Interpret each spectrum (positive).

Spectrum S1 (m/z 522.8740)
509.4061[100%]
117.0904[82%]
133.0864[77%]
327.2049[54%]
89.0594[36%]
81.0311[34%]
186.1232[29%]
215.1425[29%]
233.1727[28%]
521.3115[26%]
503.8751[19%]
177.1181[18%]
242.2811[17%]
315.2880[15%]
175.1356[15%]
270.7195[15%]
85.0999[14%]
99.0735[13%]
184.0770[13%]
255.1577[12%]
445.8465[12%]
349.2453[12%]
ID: Low-mass fragments fit 133.0864 C6H13O3+, 89.0594 C4H9O2+. Commonly read as 133.0864 (polyethylene glycol unit), 89.0594 (polyethylene glycol unit), though other structures fit. Observed at 410 s.

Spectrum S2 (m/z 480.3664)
480.3676[100%] [C26H51NNaO5+ (precursor)]
465.3794[33%]
283.1747[29%]
292.2242[12%] [C16H31NNaO2+]
89.0595[12%]
133.0863[12%]
177.1135[8%]
466.3829[7%]
293.2312[3%] [C15H33O5+]
99.1171[2%] [C7H15+]
183.2108[2%] [C13H27+]
284.1763[2%]
271.2617[2%] [C17H35O2+]
221.1330[1%]
113.1310[1%]
195.1211[1%]
477.3576[1%]
384.6812[1%]
465.3143[1%]
156.1868[1%]
461.3329[1%]
239.1431[1%]
ID: Tentative composition C26H51NNaO5+. Another ion of the same compound would help confirm this. Estimated probability 0.74. Observed at 411 s.

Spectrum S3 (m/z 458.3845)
270.2431[100%] [C16H32NO2+]
118.1230[24%] [C6H16NO+]
458.3853[20%] [C26H52NO5+ (precursor)]
271.2460[19%]
288.2554[12%]
144.1026[8%] [C7H14NO2+]
83.0843[6%]
252.2319[4%] [C16H30NO+]
289.2530[4%]
275.1143[3%]
153.1242[3%]
95.0859[3%]
422.1897[2%]
100.1124[2%]
269.3113[2%]
272.2467[2%]
379.1203[2%]
149.0988[2%]
228.2334[2%]
399.3255[2%]
208.1222[2%]
138.0910[2%]
ID: Tentative composition C26H52NO5+. This scan alone may not settle the call. Estimated probability 0.89. Observed at 411 s.

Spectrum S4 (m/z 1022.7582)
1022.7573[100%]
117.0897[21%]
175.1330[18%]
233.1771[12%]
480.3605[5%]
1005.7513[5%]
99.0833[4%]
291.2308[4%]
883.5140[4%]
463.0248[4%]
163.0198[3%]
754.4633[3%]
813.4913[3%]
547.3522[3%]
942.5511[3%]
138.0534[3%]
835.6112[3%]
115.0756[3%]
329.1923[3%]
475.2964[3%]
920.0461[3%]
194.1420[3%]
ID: Tentative composition C51H108NO18+. This scan alone may not settle the call. Observed at 411 s.

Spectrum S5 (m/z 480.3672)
480.3658[100%] [C26H51NNaO5+ (precursor)]
465.3778[25%]
283.1752[16%]
292.2245[10%] [C16H31NNaO2+]
89.0601[7%]
133.0857[6%]
466.3818[4%]
177.1115[3%]
284.1819[2%] [C13H27NNaO4+]
293.2283[2%]
183.2108[2%] [C13H27+]
195.1178[1%]
271.2646[1%]
239.1478[1%]
164.1040[1%] [C8H15NNaO+]
85.1026[1%]
134.0894[1%]
265.1618[1%]
211.1293[1%]
240.1558[1%]
83.0862[1%]
111.1175[1%]
ID: Tentative composition C26H51NNaO5+. Another ion of the same compound would help confirm this. Estimated probability 0.69. Observed at 411 s.

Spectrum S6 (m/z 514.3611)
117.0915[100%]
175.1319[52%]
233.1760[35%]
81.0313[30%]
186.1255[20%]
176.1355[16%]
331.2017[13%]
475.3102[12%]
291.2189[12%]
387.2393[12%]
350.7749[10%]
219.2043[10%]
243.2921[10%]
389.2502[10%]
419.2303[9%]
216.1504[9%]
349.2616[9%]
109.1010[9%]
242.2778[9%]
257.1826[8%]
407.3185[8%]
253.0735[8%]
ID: Low-mass fragments fit 117.0915 C6H13O2+, 109.1010 C8H13+. Observed at 412 s.

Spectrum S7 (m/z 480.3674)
480.3652[100%] [C26H51NNaO5+ (precursor)]
465.3795[25%]
283.1764[13%]
292.2251[11%] [C16H31NNaO2+]
89.0605[6%]
133.0859[6%]
466.3877[4%]
177.1113[3%]
293.2261[3%]
284.1763[2%]
183.2073[1%]
99.1130[1%]
239.1468[1%]
421.3636[1%]
175.1286[1%]
189.1585[1%]
365.1766[1%]
85.1002[1%]
460.3922[1%]
460.3327[1%]
ID: Tentative composition C26H51NNaO5+. Another ion of the same compound would help confirm this. Estimated probability 0.75. Observed at 412 s.

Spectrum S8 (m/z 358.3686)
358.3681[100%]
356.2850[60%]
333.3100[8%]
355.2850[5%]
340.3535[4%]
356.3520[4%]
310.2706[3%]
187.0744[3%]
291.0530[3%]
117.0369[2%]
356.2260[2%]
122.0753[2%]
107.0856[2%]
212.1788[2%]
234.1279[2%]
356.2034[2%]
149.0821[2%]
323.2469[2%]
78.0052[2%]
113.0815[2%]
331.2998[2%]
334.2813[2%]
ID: Tentative composition C22H48NO2+. Observed at 413 s.

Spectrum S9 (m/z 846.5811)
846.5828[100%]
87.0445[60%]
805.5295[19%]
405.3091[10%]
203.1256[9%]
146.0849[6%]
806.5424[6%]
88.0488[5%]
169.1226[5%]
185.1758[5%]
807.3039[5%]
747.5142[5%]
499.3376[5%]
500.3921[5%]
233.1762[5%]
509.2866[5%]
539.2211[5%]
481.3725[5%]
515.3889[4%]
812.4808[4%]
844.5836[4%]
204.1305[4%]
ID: Tentative composition C42H85O16+. The selected precursor is its M+1 isotope peak. Estimated probability 0.64. Observed at 416 s.

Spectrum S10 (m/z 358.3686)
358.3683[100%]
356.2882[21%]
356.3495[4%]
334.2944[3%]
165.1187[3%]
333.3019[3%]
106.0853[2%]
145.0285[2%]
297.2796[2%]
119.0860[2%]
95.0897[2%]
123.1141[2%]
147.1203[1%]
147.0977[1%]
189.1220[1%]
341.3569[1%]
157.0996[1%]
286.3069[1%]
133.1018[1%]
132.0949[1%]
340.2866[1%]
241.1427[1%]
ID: Tentative composition C22H48NO2+. Observed at 417 s.

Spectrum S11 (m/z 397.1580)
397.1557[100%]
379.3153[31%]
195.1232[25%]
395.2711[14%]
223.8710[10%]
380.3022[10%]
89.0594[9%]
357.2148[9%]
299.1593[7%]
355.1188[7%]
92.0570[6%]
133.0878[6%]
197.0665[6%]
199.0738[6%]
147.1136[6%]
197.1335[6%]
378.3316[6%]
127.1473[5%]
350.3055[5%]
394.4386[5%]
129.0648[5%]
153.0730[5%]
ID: Low-mass fragments fit 129.0648 C5H9N2O2+, 127.1473 C9H19+, 89.0594 C4H9O2+. Commonly read as 89.0594 (polyethylene glycol unit), though other structures fit. Observed at 418 s.

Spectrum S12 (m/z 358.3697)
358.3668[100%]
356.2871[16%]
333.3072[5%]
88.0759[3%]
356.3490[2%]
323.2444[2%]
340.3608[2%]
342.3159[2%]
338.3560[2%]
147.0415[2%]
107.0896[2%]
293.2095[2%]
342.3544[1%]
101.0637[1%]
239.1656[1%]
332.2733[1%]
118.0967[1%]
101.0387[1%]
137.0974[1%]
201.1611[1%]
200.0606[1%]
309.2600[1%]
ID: Low-mass fragments fit 118.0967 C4H12N3O+, 101.0387 C8H5+, 88.0759 C4H10NO+. Observed at 418 s.

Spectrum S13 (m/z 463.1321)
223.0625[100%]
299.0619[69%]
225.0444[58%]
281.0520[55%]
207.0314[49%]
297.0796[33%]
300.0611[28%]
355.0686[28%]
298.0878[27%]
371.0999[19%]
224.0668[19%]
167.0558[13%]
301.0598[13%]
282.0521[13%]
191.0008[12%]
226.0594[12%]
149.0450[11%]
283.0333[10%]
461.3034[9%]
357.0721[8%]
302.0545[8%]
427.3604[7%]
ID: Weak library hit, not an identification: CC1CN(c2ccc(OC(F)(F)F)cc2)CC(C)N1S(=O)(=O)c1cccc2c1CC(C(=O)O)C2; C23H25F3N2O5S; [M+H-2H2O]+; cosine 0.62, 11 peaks. Observed at 420 s.

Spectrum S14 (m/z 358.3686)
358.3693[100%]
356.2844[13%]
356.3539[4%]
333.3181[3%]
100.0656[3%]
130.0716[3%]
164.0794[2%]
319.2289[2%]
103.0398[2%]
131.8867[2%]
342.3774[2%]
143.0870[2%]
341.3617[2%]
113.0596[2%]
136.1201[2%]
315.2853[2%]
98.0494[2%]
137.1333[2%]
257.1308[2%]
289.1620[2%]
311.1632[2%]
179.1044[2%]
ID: Tentative composition C22H48NO2+. Observed at 420 s.

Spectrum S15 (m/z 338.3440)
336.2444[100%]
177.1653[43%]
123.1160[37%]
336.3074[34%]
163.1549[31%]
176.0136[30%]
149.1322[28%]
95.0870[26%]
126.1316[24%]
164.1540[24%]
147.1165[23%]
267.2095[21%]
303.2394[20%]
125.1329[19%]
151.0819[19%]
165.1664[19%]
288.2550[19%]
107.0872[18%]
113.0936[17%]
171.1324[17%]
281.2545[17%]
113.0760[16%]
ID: Tentative composition C22H44NO+. This scan alone may not settle the call. Observed at 422 s.

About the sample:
Mass spectrometer: maXis
Study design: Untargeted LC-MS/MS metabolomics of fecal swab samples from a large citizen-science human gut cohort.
Run type: blank
Dataset: AmericanGut3K dataset
